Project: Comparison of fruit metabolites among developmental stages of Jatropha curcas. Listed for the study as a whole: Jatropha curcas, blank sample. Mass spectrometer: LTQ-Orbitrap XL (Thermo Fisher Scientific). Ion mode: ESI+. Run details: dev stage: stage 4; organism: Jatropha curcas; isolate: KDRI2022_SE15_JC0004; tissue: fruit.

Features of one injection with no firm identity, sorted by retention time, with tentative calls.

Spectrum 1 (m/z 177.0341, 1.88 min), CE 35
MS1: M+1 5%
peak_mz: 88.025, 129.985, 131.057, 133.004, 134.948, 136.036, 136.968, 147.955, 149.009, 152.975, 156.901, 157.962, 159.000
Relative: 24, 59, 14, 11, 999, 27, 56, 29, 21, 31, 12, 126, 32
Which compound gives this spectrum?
Likely inorganic or metal-containing ion. This scan alone may not settle the call.

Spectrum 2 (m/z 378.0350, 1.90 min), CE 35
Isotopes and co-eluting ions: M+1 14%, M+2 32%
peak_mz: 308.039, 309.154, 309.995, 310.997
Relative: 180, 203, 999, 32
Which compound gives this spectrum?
Likely inorganic or metal-containing ion. This scan alone may not settle the call.

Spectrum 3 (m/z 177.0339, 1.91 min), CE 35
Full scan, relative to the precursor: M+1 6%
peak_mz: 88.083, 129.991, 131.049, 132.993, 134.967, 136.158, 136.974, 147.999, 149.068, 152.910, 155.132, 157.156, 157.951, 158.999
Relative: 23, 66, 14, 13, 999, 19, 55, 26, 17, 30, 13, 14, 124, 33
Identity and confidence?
Likely inorganic or metal-containing ion. This scan alone may not settle the call.

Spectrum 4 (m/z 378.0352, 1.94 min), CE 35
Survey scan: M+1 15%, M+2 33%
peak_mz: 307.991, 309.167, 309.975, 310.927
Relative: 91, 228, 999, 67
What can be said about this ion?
Likely inorganic or metal-containing ion.

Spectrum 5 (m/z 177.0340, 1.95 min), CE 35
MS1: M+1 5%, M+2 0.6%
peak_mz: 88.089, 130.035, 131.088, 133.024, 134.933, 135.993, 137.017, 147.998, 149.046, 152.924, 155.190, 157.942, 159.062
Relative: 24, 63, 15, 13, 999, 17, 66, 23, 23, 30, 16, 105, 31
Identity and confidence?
Likely inorganic or metal-containing ion.

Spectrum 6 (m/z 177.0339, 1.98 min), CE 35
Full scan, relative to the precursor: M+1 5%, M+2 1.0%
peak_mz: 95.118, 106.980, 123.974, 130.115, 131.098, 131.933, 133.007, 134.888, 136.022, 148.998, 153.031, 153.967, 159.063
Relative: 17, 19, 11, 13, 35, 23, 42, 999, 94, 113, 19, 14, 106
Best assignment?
Likely inorganic or metal-containing ion. This scan alone may not settle the call.

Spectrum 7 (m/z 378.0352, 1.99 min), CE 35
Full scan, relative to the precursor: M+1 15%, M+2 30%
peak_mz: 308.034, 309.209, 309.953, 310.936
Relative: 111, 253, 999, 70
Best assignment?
Likely inorganic or metal-containing ion. This scan alone may not settle the call.

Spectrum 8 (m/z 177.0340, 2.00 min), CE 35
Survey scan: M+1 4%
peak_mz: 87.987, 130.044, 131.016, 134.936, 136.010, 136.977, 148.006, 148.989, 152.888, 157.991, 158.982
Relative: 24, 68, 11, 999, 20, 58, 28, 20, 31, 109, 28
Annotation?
Likely inorganic or metal-containing ion. This scan alone may not settle the call.

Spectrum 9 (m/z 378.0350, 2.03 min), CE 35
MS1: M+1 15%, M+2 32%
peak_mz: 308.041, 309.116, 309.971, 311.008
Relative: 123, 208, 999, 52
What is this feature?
Likely inorganic or metal-containing ion. This scan alone may not settle the call.

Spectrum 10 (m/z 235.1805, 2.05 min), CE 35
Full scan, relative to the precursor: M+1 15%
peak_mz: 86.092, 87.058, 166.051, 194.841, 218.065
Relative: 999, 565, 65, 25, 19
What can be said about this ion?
Best ion formula, uncertain: C14H23N2O+. Some main peaks are unassigned, so the spectrum may be mixed.

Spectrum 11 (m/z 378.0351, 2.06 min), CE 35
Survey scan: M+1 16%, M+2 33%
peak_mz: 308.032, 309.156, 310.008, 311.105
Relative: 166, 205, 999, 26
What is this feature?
Likely inorganic or metal-containing ion. This scan alone may not settle the call.

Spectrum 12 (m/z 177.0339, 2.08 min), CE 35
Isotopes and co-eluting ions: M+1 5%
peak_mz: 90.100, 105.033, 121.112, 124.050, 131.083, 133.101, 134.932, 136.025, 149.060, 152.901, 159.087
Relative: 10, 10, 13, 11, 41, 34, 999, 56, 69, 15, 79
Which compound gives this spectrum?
Likely inorganic or metal-containing ion. This scan alone may not settle the call.

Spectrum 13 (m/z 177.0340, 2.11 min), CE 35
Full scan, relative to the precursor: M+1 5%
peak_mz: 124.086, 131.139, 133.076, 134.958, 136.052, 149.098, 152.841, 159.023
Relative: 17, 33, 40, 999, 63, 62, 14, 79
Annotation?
Likely inorganic or metal-containing ion. This scan alone may not settle the call.

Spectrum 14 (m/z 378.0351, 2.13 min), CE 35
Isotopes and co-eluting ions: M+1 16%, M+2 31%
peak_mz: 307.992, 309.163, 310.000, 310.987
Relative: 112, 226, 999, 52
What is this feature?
Likely inorganic or metal-containing ion. This scan alone may not settle the call.

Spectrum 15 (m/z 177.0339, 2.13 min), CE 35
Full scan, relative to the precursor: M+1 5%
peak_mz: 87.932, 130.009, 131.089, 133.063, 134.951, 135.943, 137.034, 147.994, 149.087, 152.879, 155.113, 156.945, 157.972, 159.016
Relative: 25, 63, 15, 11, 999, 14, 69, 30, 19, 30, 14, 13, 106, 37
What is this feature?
Likely inorganic or metal-containing ion. This scan alone may not settle the call.
